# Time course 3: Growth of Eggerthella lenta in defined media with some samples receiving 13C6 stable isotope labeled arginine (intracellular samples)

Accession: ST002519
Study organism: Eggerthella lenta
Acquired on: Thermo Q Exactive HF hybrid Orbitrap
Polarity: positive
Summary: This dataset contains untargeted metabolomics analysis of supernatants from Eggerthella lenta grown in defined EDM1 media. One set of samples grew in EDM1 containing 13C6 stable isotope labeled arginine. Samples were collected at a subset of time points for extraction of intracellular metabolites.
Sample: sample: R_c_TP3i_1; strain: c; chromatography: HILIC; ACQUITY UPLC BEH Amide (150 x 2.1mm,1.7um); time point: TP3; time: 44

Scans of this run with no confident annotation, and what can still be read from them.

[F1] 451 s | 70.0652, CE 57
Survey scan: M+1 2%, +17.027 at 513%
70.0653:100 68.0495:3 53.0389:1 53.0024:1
Ion formula C4H8N+; adduct and structure open.

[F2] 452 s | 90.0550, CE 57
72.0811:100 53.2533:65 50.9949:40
Ion formula C3H8NO2+; adduct and structure open. A better scan would help confirm this. Some main peaks are unassigned, so the spectrum may be mixed.

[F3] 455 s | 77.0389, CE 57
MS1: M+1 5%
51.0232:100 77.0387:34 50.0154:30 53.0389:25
Ion formula C6H5+; adduct and structure open. May be an in-source fragment. Confidence 0.91.
Peak formulas, by exact mass: 50.0154 C4H2+•; 51.0232 C4H3+; 77.0387 precursor

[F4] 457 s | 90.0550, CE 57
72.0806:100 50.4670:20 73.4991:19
Ion formula C3H8NO2+; adduct and structure open. A better scan would help confirm this. Some main peaks are unassigned, so the spectrum may be mixed.

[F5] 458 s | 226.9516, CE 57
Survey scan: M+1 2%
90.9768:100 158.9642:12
Reads as salt cluster ion (C3HO4F3Na3+). A better scan would help confirm this. Confidence 0.95.

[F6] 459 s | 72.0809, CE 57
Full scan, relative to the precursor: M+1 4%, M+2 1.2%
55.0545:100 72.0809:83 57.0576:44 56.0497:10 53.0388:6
C4H10N+; most likely C4H9N as [M+H]+. No structure assigned. Confidence 0.91.
Candidates, with the chance of each: Pyrrolidine, C1CCNC1 as [M+H]+, p=42%; 1-amino-2-methylpropan-2-ol, CC(C)(O)CN as [M+H-H2O]+, p=5%; other, p=53%
Peak formulas, by exact mass: 55.0545 C4H7+; 56.0497 C3H6N+; 72.0809 precursor

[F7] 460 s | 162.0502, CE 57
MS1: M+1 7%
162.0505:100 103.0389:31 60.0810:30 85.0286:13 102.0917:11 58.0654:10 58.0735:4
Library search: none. Formula: undetermined. By mass alone: 103.0389 C4H7O3+.

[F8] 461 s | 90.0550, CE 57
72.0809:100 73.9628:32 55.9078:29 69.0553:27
Tentative composition C3H8NO2+. Some main peaks are unassigned, so the spectrum may be mixed.

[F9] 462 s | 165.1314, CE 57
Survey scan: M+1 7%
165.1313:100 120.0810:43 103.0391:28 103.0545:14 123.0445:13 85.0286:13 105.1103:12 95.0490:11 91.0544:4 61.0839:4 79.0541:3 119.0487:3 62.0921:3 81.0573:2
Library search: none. Formula: undetermined. Precursor loses C2H4O2 to 105.1103.

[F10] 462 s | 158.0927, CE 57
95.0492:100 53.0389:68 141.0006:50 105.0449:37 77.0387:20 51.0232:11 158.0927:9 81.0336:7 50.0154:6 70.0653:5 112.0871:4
C6H12N3O2+; most likely C6H11N3O2 as [M+H]+. No structure assigned. The spectrum may be mixed.

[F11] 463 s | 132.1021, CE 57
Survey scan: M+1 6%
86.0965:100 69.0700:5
[M+H]+ of C6H13NO2; a weak lead is Leucine, CC(C)CC(N)C(=O)O or something close to it. Class: Carboxylic acids and derivatives. Confidence 0.55.
Candidates for C6H13NO2 [M+H]+, with the chance of each: Leucine, CC(C)CC(N)C(=O)O, p=55%; Isoleucine, CCC(C)C(N)C(=O)O, p=9%; other, p=36%
Peak formulas, by exact mass: 69.0700 C5H9+; 86.0965 C5H12N+

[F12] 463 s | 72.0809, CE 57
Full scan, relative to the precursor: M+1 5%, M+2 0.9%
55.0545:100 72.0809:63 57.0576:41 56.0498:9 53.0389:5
C4H10N+; most likely C4H9N as [M+H]+. No structure assigned. Confidence 0.92.
Candidates, with the chance of each: Pyrrolidine, C1CCNC1 as [M+H]+, p=42%; 1-amino-2-methylpropan-2-ol, CC(C)(O)CN as [M+H-H2O]+, p=5%; other, p=53%
Peak formulas, by exact mass: 55.0545 C4H7+; 56.0498 C3H6N+; 72.0809 precursor

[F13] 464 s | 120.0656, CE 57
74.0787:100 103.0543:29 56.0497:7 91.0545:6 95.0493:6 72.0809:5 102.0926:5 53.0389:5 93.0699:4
Ion formula C4H10NO3+; adduct and structure open. Some main peaks are unassigned, so the spectrum may be mixed. The spectrum may be mixed.

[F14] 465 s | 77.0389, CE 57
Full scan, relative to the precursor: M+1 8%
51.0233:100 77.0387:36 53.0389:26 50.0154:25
Ion formula C6H5+; adduct and structure open. May be an in-source fragment. Confidence 0.91.
Peak formulas, by exact mass: 50.0154 C4H2+•; 51.0233 C4H3+; 77.0387 precursor

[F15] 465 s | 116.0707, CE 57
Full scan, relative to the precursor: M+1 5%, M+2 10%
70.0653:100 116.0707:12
[M+H]+ of C5H9NO2, probably Proline, O=C(O)C1CCCN1. Class: Carboxylic acids and derivatives. A better scan would help confirm this. Confidence 0.86.
Candidates for C5H9NO2 [M+H]+, with the chance of each: Proline, O=C(O)C1CCCN1, p=86%; other, p=14%
Peak formulas, by exact mass: 70.0653 C4H8N+ pyrrolinium (proline/pyrrolidine immonium); 116.0707 precursor

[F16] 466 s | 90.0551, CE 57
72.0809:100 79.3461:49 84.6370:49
Ion formula C3H8NO2+; adduct and structure open. A better scan would help confirm this. Some main peaks are unassigned, so the spectrum may be mixed.
